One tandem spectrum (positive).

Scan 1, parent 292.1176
63.0798 [47]
85.0291 [49] <C4H5O2+>
85.9387 [53]
96.0165 [52]
172.1961 [52]
172.9418 [62]
193.8755 [55]
200.0709 [196] <C12H10NO2+>
201.0744 [60]
204.0657 [183] <C11H10NO3+>
274.1078 [271] <C15H16NO4+>
283.0643 [56]
287.3580 [60]
292.1176 [999] <precursor>
Result: C15H18NO5+; most likely C15H17NO5 as [M+H]+. No structure assigned. Retention 2.3 min.

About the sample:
MS platform: Q Exactive
Run type: pooled QC
Project: Mice GI lumen contents
